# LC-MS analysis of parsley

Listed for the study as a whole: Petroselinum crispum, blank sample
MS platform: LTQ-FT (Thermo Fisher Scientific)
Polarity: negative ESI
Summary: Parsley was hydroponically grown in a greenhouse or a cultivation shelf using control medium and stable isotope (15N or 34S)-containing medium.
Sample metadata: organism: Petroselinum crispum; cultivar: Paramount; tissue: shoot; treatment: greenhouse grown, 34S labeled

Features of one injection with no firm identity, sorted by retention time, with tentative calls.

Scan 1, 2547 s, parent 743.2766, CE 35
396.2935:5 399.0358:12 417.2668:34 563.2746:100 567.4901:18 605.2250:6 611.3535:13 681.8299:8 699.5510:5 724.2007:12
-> Best ion formula, uncertain: C34H47O18-. This scan alone may not settle the call.

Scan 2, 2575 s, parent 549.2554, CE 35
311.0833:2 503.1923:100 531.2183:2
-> Best ion formula, uncertain: C25H41O13-. This scan alone may not settle the call. Much of the strong signal is not assigned to this ion.

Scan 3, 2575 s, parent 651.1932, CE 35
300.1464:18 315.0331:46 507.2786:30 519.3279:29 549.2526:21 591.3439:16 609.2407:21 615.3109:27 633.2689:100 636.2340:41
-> Best ion formula, uncertain: C30H35O16-. Much of the strong signal is not assigned to this ion.

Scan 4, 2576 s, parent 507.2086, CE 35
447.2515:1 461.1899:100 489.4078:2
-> Best ion formula, uncertain: C22H35O13-. This scan alone may not settle the call. Much of the strong signal is not assigned to this ion.

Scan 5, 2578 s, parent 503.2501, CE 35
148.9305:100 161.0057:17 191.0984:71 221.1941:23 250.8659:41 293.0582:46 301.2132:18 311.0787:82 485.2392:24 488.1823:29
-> Best ion formula, uncertain: C24H39O11-. This ion alone may not settle the call. Much of the strong signal is not assigned to this ion.

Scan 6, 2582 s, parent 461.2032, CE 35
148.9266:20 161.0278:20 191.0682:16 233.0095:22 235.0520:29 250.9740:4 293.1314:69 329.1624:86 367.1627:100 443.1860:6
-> Best ion formula, uncertain: C21H33O11-.

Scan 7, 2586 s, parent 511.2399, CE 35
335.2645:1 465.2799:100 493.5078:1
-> Best ion formula, uncertain: C22H39O13-. This scan alone may not settle the call. Much of the strong signal is not assigned to this ion.

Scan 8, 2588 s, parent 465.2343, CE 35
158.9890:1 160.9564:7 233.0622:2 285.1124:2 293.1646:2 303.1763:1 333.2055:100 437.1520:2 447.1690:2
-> Best ion formula, uncertain: C21H37O11-. This ion alone may not settle the call.

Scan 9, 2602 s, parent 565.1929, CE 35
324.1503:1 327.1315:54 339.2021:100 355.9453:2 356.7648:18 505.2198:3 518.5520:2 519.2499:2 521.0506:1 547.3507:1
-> Best ion formula, uncertain: C27H33O13-.

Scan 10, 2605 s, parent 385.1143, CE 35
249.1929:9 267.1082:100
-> Best ion formula, uncertain: C17H21O10-. This ion alone may not settle the call.

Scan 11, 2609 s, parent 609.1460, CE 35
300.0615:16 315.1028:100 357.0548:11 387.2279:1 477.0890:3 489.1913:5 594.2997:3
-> Best ion formula, uncertain: C27H29O16-. This scan alone may not settle the call. Estimated probability 0.83.
Assigned peaks: 315.1028 C21H15O3-

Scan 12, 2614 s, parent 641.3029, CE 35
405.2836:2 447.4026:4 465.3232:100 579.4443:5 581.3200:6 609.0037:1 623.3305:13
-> Formula candidates: C28H49O16- (54% of fragment height).

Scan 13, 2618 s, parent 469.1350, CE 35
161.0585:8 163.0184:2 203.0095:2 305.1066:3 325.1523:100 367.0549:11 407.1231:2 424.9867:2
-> Composition C21H25O12-; not identified further. This scan alone may not settle the call. Much of the strong signal is not assigned to this ion.

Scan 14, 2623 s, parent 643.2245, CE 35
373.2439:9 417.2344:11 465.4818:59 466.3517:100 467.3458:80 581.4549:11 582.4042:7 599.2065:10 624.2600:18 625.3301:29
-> Best ion formula, uncertain: C29H39O16-. Much of the strong signal is not assigned to this ion.

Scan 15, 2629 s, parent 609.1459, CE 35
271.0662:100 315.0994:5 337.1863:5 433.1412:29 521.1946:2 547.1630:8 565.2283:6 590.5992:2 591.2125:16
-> Composition C27H29O16-; not identified further. This scan alone may not settle the call. Estimated probability 0.97.
Assigned peaks: 271.0662 C8H15O10-

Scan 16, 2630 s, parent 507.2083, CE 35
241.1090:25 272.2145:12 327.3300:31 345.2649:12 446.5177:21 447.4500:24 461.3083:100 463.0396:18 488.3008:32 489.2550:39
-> Best ion formula, uncertain: C22H35O13-. Much of the strong signal is not assigned to this ion.

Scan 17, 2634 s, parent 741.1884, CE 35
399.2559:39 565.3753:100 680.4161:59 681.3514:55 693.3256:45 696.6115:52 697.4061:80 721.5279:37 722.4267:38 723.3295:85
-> Best ion formula, uncertain: C32H37O20-. Much of the strong signal is not assigned to this ion.

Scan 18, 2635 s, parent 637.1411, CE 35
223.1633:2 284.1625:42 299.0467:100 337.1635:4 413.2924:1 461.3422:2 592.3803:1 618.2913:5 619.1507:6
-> Formula candidates: C36H24F3N2O4S- (71% of fragment height).

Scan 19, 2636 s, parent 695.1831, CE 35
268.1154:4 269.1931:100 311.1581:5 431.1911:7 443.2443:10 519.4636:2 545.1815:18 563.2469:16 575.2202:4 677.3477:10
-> Best ion formula, uncertain: C31H35O18-. This ion alone may not settle the call.

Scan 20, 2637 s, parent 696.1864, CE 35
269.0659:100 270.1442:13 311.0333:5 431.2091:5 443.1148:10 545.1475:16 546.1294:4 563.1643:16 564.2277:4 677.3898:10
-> C31H35O18-; most likely C31H36O18 as [M-H]-. No structure assigned. What was isolated is the M+1 isotope of that ion. Estimated probability 0.79.

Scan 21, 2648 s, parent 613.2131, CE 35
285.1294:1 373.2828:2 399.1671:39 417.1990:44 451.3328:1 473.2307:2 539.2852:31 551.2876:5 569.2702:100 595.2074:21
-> Best ion formula, uncertain: C28H37O15-. Much of the strong signal is not assigned to this ion.

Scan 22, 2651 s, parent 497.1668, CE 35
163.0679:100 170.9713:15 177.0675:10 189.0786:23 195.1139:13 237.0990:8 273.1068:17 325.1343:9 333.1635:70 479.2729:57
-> Best ion formula, uncertain: C23H29O12-. This scan alone may not settle the call. Much of the strong signal is not assigned to this ion.

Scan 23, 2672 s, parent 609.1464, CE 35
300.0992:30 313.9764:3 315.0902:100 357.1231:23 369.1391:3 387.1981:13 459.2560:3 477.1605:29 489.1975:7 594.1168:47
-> Best ion formula, uncertain: C27H29O16-. This scan alone may not settle the call.

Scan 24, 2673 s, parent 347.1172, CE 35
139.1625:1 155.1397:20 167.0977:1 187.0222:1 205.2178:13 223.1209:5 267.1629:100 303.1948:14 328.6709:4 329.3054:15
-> Composition C15H23O7S-; not identified further. This scan alone may not settle the call. Much of the strong signal is not assigned to this ion.

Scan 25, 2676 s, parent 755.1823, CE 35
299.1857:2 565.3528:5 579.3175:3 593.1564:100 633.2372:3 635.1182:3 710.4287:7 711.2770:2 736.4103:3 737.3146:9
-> C36H35O18-; most likely C36H36O18 as [M-H]-. No structure assigned.

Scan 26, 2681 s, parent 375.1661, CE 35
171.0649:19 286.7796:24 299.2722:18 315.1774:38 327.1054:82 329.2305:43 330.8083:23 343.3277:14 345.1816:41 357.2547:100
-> Best ion formula, uncertain: C17H27O9-. Much of the strong signal is not assigned to this ion.

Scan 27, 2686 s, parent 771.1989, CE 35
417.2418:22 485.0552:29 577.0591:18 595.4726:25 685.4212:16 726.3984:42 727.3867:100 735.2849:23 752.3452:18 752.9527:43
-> Best ion formula, uncertain: C33H39O21-. Much of the strong signal is not assigned to this ion.

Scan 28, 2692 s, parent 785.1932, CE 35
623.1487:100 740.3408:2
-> Composition C37H37O19-; not identified further. This scan alone may not settle the call.

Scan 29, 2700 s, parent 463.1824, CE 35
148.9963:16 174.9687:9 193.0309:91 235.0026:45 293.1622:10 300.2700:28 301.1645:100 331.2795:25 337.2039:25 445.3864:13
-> Best ion formula, uncertain: C20H31O12-.

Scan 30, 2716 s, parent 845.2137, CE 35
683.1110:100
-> Best ion formula, uncertain: C39H41O21-. This scan alone may not settle the call. Estimated probability 0.78.
Assigned peaks: 683.1110 C28H27O20-

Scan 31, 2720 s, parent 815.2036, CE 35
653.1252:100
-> Composition C38H39O20-; not identified further. This scan alone may not settle the call.

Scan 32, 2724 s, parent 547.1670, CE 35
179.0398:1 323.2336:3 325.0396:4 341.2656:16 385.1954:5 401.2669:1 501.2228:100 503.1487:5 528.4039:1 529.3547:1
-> Best ion formula, uncertain: C23H31O15-. This scan alone may not settle the call. Much of the strong signal is not assigned to this ion.

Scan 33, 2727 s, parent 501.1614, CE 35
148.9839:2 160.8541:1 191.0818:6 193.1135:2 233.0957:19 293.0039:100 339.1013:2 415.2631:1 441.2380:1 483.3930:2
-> Best ion formula, uncertain: C22H29O13-. This ion alone may not settle the call. Much of the strong signal is not assigned to this ion.

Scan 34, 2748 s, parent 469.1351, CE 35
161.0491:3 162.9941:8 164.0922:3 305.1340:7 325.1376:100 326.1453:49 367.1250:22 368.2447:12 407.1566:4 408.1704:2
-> Composition C21H25O12-; not identified further. This scan alone may not settle the call. Much of the strong signal is not assigned to this ion.
